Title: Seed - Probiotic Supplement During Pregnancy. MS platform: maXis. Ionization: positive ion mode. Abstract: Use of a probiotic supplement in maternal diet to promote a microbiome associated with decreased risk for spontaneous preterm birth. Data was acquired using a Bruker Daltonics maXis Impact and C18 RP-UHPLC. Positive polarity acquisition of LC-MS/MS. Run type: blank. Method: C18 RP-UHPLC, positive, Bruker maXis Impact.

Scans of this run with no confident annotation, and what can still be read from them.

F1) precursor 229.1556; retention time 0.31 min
Very strong (>50%)	142.0870 [C7H12NO2+ loss of C4H9NO]	229.1552 [precursor]
Strong (20-50%)	70.0660 [C4H8N+ loss of C7H13NO3]
Medium (5-20%)	96.0812 [C6H10N+ loss of C5H11NO3]	114.0554 [C5H8NO2+ loss of C6H13NO]	114.0923 [C6H12NO+ loss of C5H9NO2]	143.0905
Weak (<5%)	84.0820	98.0616	100.0765	116.0705	124.0770 [C7H10NO+ loss of C4H11NO2]	126.0920	144.1141	169.0360	170.0817	188.1032
ID: Tentatively Tmap, CC(C(=O)N1CCCC1C(=O)[O-])[N+](C)(C)C (C11H21N2O3, [M]+).
Ranked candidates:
  0.68 Tmap, CC(C(=O)N1CCCC1C(=O)[O-])[N+](C)(C)C as [M]+
  0.03 C[N+](C)(C)CCC(=O)N1CCCC1C(=O)O as [M]+ (in silico)
  0.29 something else

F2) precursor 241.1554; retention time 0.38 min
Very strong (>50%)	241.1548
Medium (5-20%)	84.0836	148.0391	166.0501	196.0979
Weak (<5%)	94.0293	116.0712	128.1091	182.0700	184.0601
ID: Tentative composition C12H21N2O3+. This scan alone may not settle the call.

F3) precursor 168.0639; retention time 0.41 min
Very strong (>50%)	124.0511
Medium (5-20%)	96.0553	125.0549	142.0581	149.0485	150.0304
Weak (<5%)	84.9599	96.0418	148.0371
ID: The ion is C6H11NNaO3+. This ion alone may not settle the call. Much of the strong signal is not assigned to this ion.

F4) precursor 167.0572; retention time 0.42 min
Very strong (>50%)	124.0502 [C5H6N3O+ loss of HNCO]
Medium (5-20%)	84.9610	96.0540	135.0316 [C5H3N4O+ loss of CH4O]	149.0443	150.0315	150.0521	153.0423 [C5H5N4O2+ loss of CH2]	167.0597
ID: Tentative composition C6H7N4O2+. This scan alone may not settle the call.
Ranked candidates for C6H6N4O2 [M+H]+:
  0.11 2-methoxy-1,7-dihydropurin-6-one, COc1nc2nc[nH]c2c(=O)[nH]1
  0.89 something else

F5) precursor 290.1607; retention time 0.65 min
Very strong (>50%)	85.0289 [C4H5O2+]	101.0600 [C5H9O2+ loss of C8H15NO4]
Strong (20-50%)	129.0542	213.0769 [C10H13O5+ loss of C3H11NO]	290.1610 [precursor]
Medium (5-20%)	83.0485	144.1023 [C7H14NO2+ loss of C6H10O4]	214.0811	231.0853
ID: A weak lead: CAR 6:1;O2, C13H23NO6, [M+H]+.

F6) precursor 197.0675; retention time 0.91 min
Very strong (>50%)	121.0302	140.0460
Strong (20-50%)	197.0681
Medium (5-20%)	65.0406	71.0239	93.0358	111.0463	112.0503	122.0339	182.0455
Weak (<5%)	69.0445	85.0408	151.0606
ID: Tentatively 1,7-dimethyluric acid, Cn1c(=O)[nH]c2[nH]c(=O)n(C)c2c1=O (C7H8N4O3, [M+H]+).

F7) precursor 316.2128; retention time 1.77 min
Very strong (>50%)	159.0657 [C7H11O4+ loss of C9H19NO]	216.1227
Strong (20-50%)	115.0394 [C5H7O3+]	176.0931 [C7H14NO4+ loss of C9H16O]	316.2140 [precursor]
Medium (5-20%)	84.0823	85.0666	99.0440 [C5H7O2+]	102.0935	123.1167 [C9H15+ loss of C7H15NO5]	144.0649	149.0603 [C9H9O2+ loss of C7H21NO3]	150.0622	217.1263
Weak (<5%)	98.9886	137.0585	152.9716	158.0819 [C7H12NO3+ loss of C9H18O2]
ID: The ion is C16H30NO5+. Class: Fatty Acyls. This scan alone may not settle the call.

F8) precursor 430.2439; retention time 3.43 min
Very strong (>50%)	216.1237 [C10H18NO4+]
Strong (20-50%)	159.0660 [C7H11O4+ (piece *CCOC(=O)CCC(=O)OC)]
Medium (5-20%)	99.0447 [C5H7O2+]	115.0397 [C5H7O3+ (piece *C(=O)CCC(=O)OC)]	123.1170 [C9H15+]	217.1264	430.2422 [precursor]
Weak (<5%)	81.0704	84.0803	102.0908	124.1207	160.0687	176.0927	218.1266	242.1403	298.2007
ID: [M+H]+ of C21H35NO8, probably COC(=O)CCC(=O)OCCN1C(C)(C)CC(OC(=O)CCC(=O)OC)CC1(C)C. Class: Carboxylic acids and derivatives.
Ranked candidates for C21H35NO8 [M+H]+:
  0.78 COC(=O)CCC(=O)OCCN1C(C)(C)CC(OC(=O)CCC(=O)OC)CC1(C)C
  0.22 something else

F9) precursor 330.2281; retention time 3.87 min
Very strong (>50%)	109.1017 [C8H13+]
Strong (20-50%)	127.1121 [C8H15O+]	330.2273 [precursor]
Medium (5-20%)	85.0300	107.0853 [C8H11+]	110.1060	144.1021 [C7H14NO2+ loss of C10H18O3]
Weak (<5%)	98.9782	161.0965 [C11H13O+ loss of C6H19NO4]
ID: C17H32NO5+; most likely C17H31NO5 as [M+H]+. No structure assigned.

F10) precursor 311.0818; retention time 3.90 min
Very strong (>50%)	156.0775 [C6H10N3O2+ (piece *Nc1cc(OC)nc(OC)n1)]
Strong (20-50%)	92.0501 [C6H6N+ (piece *c1ccc(N)cc1)]	108.0450 [C6H6NO+]	156.0121 [C6H6NO2S+ (piece *S(=O)(=O)c1ccc(N)cc1)]
Medium (5-20%)	154.0620 [C6H8N3O2+ (piece *Nc1cc(OC)nc(OC)n1)]	155.0694	157.0798	173.0592	218.0237 [C6H8N3O4S+ (piece *S(=O)(=O)Nc1cc(OC)nc(OC)n1)]	230.0809	245.1042 [C12H13N4O2+ loss of H2O2S]	311.0816 [precursor]
Weak (<5%)	93.0553	109.0487	110.0609	124.0511	125.0586	126.0673	127.0508 [C5H7N2O2+ loss of C7H8N2O2S]	141.0538	157.0153	157.0494	158.0080	174.0623	246.1067
ID: [M+H]+ of C12H14N4O4S, probably Sulfadimethoxine, COc1cc(NS(=O)(=O)c2ccc(N)cc2)nc(OC)n1. Class: Benzene and substituted derivatives.
Ranked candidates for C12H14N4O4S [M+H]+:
  0.79 Sulfadimethoxine, COc1cc(NS(=O)(=O)c2ccc(N)cc2)nc(OC)n1
  0.09 sulphamoprine, COc1cc(OC)nc(NS(=O)(=O)c2ccc(N)cc2)n1
  0.05 Sulfadoxine, COc1ncnc(NS(=O)(=O)c2ccc(N)cc2)c1OC
  0.07 something else

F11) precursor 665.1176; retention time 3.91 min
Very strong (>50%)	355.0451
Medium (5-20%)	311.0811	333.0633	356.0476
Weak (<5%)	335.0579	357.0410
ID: Candidate ion formulas, none certain: C29H29O16S+ 0.45. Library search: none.

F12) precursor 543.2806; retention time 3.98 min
Very strong (>50%)	271.2065 [C19H27O+]	331.2281 [C21H31O3+]
Strong (20-50%)	141.0184 [C6H5O4+]	253.1946	283.2044	295.2066 [C21H27O+]	313.2161 [C21H29O2+]	332.2300
Medium (5-20%)	147.1190	149.1336 [C11H17+]	159.0285	159.1176 [C12H15+]	161.0974 [C11H13O+]	254.2018	269.1886	272.2111	296.2108	311.1997	314.2182	329.2157	331.1886	347.2198	349.2367
Weak (<5%)	133.1008 [C10H13+]	147.0828	177.0386	185.0948	187.1105	205.1238 [C13H17O2+]	211.1528	213.1288 [C15H17O+]	252.1861	277.1938	284.2085	348.2311	489.2487 [C27H37O8+ loss of 3 H2O]
ID: [M+H]+ of C27H42O11; a weak lead is Cortolone-3-glucuronide, CC12CC(OC3OC(C(=O)O)C(O)C(O)C3O)CCC1CCC1C2C(=O)CC2(C)C1CCC2(O)C(O)CO or something close to it. Class: Steroids and steroid derivatives.
Ranked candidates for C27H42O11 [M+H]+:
  0.23 CC12CCC(OC3OC(C(=O)O)C(O)C(O)C3O)CC1CCC1C2C(=O)CC2(C)C1CCC2(O)C(O)CO
  0.13 Cortolone-3-glucuronide, CC12CC(OC3OC(C(=O)O)C(O)C(O)C3O)CCC1CCC1C2C(=O)CC2(C)C1CCC2(O)C(O)CO
  0.05 CC12CCC(O)CC1CCC1C2C(O)CC2(C)C1CCC2(O)C(=O)COC1OC(C(=O)O)C(O)C(O)C1O
  0.59 something else

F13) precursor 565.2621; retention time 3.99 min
Very strong (>50%)	389.2312 [C21H34NaO5+ loss of C6H8O6]
Strong (20-50%)	387.2144 [C21H32NaO5+ loss of C6H10O6]	390.2348	565.2601 [precursor]
Medium (5-20%)	199.0240 [C8H7O6+]	388.2197	563.2472
Weak (<5%)	217.0312	387.1593	391.2456	405.2276
ID: C27H42NaO11+; most likely C27H42O11 as [M+Na]+. No structure assigned.
Ranked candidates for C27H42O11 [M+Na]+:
  0.46 Cortolone-3-glucuronide, CC12CC(OC3OC(C(=O)O)C(O)C(O)C3O)CCC1CCC1C2C(=O)CC2(C)C1CCC2(O)C(O)CO
  0.06 CC12CCC(O)CC1CCC1C2C(O)CC2(C)C1CCC2(O)C(=O)COC1OC(C(=O)O)C(O)C(O)C1O
  0.04 CC12CCC(OC3OC(C(=O)O)C(O)C(O)C3O)CC1CCC1C2C(O)CC2(C)C1CCC2(O)C(=O)CO
  0.44 something else

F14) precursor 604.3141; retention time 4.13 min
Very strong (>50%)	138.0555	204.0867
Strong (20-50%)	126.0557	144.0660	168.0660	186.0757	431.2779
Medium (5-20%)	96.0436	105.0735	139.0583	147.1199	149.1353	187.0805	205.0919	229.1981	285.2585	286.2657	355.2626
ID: Small ions: 144.0660 C6H10NO3+, 138.0555 C7H8NO2+, 126.0557 C6H8NO2+. Formula: undetermined. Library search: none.

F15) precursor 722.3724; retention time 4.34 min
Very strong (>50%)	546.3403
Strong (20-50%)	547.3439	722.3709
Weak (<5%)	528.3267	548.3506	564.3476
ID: C35H57NNaO13+; most likely C35H57NO13 as [M+Na]+. No structure assigned. This ion alone may not settle the call.

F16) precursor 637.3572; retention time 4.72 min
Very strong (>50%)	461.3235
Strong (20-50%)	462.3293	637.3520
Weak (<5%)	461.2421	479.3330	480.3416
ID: Tentative composition C32H54NaO11+. This ion alone may not settle the call.
